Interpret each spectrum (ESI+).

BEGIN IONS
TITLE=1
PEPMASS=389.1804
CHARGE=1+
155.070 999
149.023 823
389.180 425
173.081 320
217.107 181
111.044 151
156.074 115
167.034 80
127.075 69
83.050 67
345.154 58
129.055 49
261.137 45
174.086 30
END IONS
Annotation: [M+H]+ of C18H28O9; best candidate, uncertain: 1,4,7,14,17-pentaoxacyclotricosane-8,13,18,23-tetrone, O=C1CCCCC(=O)OCCOC(=O)CCCCC(=O)OCCOCCO1. (p = 0.65). RT 1.2 min.
Possible structures for C18H28O9 [M+H]+ (probability): 1,4,7,14,17-pentaoxacyclotricosane-8,13,18,23-tetrone, O=C1CCCCC(=O)OCCOC(=O)CCCCC(=O)OCCOCCO1 0.65; something else 0.35
Fragment ions: 83.050 C5H7O+; 111.044 C6H7O2+; 127.075 C7H11O2+; 129.055 C6H9O3+; 149.023 C8H5O3+; 167.034 C8H7O4+; 173.081 C8H13O4+; 217.107 C10H17O5+; 261.137 C12H21O6+; 345.154 C16H25O8+ loss of C2H4O; 389.180 C18H29O9+ precursor

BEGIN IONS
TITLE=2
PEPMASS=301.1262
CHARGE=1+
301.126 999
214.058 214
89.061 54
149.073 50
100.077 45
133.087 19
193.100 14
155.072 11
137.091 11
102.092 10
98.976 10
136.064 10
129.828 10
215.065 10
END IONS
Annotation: Best ion formula, uncertain: C13H18N4NaO3+. This ion alone may not settle the call. (p = 0.77). RT 1.2 min.
Fragment ions: 100.077 C5H10NO+; 102.092 C5H12NO+; 137.091 C4H13N2O3+; 149.073 C8H9N2O+; 193.100 C10H13N2O2+; 214.058 C9H9N3NaO2+ loss of C4H9NO; 301.126 C13H18N4NaO3+ precursor

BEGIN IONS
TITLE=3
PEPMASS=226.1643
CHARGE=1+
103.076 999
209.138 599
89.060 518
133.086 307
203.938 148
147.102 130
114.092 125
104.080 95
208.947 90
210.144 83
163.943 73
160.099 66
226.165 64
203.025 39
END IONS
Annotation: [M+NH4]+ of C9H20O5, probably COCCOCCOCCOCCO. Class: Organooxygen compounds. (p = 0.81). RT 1.2 min.
Possible structures for C9H20O5 [M+NH4]+ (probability): COCCOCCOCCOCCO 0.81; something else 0.19
Fragment ions: 89.060 C4H9O2+; 103.076 C5H11O2+ from *CCOCCOC; 147.102 C7H15O3+ from *CCOCCOCCOC; 160.099 C7H14NO3+ loss of C2H10O2; 209.138 C9H21O5+ loss of NH3; 226.165 C9H24NO5+ precursor

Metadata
Source: Homo sapiens
Acquired on: Q Exactive
Preparation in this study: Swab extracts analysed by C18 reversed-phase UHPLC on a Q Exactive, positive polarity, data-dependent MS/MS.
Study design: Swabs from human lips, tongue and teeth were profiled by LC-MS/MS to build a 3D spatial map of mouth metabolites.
Material: mouth swab
Method: C18 RP-UHPLC, Q Exactive, positive mode
Title: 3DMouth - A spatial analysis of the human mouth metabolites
Tags: Human, Swab, Mouth, Teeth
Repository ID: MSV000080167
